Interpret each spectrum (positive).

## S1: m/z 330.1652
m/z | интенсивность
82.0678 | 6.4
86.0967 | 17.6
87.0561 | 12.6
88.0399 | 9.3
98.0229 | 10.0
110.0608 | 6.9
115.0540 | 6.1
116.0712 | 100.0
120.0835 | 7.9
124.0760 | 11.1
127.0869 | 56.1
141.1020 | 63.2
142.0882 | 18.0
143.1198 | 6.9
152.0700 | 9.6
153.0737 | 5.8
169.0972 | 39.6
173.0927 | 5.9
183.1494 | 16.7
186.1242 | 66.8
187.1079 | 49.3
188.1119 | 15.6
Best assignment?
Losses from the precursor: C8H13NO5 to 127.0869. Main product ions: 186.1242 C8H16N3O2+, 141.1020 C7H13N2O+, 116.0712 C5H10NO2+. Best ion formula, uncertain: C14H24N3O6+. Estimated probability 0.52. RT = 1.5 min.
Chance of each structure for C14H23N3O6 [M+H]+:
  Asp-Val-Pro, CC(C)C(NC(=O)C(N)CC(=O)O)C(=O)N1CCCC1C(=O)O: 22%
  Val-Asp-Pro, CC(C)C(N)C(=O)NC(CC(=O)O)C(=O)N1CCCC1C(=O)O: 4%
  none of these: 74%

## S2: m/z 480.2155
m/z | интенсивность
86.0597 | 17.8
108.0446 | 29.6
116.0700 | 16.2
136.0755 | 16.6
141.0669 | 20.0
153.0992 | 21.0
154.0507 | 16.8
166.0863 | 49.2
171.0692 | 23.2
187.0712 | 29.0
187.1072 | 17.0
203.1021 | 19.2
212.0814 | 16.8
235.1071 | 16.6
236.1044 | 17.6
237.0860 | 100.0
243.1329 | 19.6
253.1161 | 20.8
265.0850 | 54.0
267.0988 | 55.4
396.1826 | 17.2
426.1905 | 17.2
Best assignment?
By mass alone: 154.0507 C7H8NO3+, 116.0700 C5H10NO2+, 86.0597 C4H8NO+. No confident formula. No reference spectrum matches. RT = 1.6 min

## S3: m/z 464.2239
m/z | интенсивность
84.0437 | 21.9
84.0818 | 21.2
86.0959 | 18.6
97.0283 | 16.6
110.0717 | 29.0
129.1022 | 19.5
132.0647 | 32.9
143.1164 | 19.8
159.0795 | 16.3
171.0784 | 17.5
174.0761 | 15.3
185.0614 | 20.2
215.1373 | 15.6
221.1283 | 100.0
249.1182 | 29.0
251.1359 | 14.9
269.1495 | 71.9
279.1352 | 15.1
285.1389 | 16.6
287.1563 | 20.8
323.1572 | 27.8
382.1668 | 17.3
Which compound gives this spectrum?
By mass alone: 86.0959 C5H12N+, 84.0818 C5H10N+, 84.0437 C4H6NO+. Possible markers: 86.0959 (leucine or isoleucine immonium), 84.0818 (lysine or pipecolate immonium), 84.0437 (glutamate or glutamine fragment). No confident formula. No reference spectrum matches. RT = 1.7 min

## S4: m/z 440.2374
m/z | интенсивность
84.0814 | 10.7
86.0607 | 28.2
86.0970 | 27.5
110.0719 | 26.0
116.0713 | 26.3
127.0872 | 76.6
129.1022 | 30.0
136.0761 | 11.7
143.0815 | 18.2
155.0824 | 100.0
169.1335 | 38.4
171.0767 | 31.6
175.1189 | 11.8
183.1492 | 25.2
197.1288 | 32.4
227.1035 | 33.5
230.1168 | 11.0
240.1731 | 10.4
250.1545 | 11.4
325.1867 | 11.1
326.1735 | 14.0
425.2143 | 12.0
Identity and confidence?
By mass alone: 171.0767 C7H11N2O3+, 127.0872 C6H11N2O+, 116.0713 C5H10NO2+, 86.0970 C5H12N+, 86.0607 C4H8NO+. Possible markers: 86.0970 (leucine or isoleucine immonium). No confident formula. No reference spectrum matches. RT = 2.3 min

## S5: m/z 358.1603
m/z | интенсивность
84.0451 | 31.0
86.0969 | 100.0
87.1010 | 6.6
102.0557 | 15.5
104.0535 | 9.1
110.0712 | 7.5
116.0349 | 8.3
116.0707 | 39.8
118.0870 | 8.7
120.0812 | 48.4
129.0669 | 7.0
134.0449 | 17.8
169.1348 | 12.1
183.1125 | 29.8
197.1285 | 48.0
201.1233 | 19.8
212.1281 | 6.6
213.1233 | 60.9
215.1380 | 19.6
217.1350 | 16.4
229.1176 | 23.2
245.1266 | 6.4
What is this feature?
Losses from the precursor: C5H7NO3 to 229.1176. Best ion formula, uncertain: C15H24N3O7+. The call may need more than this one scan. Estimated probability 0.65. RT = 2.4 min

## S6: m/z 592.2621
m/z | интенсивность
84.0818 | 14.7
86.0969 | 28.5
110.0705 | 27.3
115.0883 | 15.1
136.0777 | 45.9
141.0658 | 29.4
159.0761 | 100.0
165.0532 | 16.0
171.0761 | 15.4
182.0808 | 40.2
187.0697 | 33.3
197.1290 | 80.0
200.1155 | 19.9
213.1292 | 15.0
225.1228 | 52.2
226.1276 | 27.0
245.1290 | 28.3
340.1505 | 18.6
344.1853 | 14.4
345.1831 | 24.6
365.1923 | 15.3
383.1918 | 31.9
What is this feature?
By mass alone: 171.0761 C7H11N2O3+, 159.0761 C6H11N2O3+, 141.0658 C6H9N2O2+, 86.0969 C5H12N+, 84.0818 C5H10N+. Possible markers: 86.0969 (leucine or isoleucine immonium). No confident formula. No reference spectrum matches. RT = 2.7 min

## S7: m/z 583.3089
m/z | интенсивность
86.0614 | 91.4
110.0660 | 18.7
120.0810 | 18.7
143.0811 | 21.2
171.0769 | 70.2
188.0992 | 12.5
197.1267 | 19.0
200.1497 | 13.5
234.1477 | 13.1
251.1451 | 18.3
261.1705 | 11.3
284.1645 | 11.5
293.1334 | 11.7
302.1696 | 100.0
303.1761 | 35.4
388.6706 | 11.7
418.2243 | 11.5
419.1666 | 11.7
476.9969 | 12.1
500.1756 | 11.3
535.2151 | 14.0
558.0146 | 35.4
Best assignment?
By mass alone: 171.0769 C7H11N2O3+, 143.0811 C6H11N2O2+, 120.0810 C8H10N+. Possible markers: 120.0810 (phenylalanine immonium). No confident formula. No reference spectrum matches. RT = 2.8 min

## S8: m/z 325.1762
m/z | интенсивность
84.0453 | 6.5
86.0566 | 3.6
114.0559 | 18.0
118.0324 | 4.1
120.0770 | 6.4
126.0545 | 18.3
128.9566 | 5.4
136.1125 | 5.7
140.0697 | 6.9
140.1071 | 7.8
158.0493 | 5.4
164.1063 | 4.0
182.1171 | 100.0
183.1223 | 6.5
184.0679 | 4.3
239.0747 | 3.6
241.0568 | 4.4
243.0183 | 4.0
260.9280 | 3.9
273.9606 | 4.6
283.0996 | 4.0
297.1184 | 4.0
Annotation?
Fragments: 182.1171 C10H16NO2+, 140.1071 C8H14NO+, 126.0545 C6H8NO2+, 114.0559 C5H8NO2+. Best ion formula, uncertain: C16H25N2O5+. Estimated probability 0.79. RT = 3.2 min.
Chance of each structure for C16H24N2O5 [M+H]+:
  O=C1CC(C(=O)O)CN(C2CCC3CNC(C(=O)O)CC3C2)C1: 14%
  CC(C)CC1OC(=O)C2CCCN2C(=O)C2CC(O)CN2C1=O (in silico): 3%
  none of these: 83%

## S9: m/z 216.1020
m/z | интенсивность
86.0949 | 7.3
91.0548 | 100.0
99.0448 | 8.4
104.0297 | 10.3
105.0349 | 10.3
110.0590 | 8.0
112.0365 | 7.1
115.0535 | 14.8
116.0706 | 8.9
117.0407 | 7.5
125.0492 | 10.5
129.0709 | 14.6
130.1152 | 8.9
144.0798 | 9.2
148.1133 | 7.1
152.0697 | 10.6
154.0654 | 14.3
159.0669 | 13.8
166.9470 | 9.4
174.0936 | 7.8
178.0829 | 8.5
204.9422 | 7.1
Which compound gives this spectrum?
Fragments: 154.0654 C11H8N+, 129.0709 C10H9+, 116.0706 C5H10NO2+, 99.0448 C5H7O2+, 91.0548 C7H7+. Likely formula C13H13NO2 ([M+H]+, ion C13H14NO2+). Estimated probability 0.81. RT = 3.3 min

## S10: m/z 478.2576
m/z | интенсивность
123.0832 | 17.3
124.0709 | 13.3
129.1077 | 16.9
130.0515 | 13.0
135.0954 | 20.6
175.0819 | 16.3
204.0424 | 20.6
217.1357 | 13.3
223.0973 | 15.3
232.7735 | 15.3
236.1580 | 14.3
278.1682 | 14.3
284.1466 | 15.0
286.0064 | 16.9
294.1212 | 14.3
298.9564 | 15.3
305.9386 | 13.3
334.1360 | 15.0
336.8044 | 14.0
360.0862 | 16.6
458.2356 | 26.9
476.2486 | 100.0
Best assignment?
No confident formula. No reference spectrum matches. RT = 3.3 min

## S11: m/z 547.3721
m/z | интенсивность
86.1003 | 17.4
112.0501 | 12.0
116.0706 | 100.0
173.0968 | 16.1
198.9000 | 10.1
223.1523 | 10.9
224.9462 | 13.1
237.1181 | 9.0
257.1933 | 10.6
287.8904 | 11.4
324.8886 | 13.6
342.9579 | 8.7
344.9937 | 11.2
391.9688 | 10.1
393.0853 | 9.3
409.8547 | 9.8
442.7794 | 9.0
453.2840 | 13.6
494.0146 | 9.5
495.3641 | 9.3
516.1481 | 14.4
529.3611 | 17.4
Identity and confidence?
Losses from the precursor: H2O to 529.3611. By mass alone: 116.0706 C5H10NO2+, 112.0501 C4H6N3O+. No confident formula. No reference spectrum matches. RT = 5.1 min

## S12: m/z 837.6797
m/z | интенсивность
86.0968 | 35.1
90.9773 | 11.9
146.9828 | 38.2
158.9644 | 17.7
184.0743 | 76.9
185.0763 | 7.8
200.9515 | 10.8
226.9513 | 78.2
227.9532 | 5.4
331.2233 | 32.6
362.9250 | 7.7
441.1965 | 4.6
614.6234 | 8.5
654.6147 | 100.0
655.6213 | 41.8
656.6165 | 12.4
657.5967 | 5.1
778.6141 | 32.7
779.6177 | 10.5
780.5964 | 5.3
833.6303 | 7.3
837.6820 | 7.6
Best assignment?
Likely formula C47H95N2O6P ([M+Na]+, ion C47H95N2NaO6P+). Estimated probability 0.74. RT = 6.8 min

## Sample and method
Organism or sample type: Treponema denticola
Acquired on: maXis
Extract: methanol
Strain: Treponema denticola AL_2
Method: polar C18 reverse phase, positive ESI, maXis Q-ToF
Time: 72 h anaerobic incubation
Material: bacterial culture
Medium: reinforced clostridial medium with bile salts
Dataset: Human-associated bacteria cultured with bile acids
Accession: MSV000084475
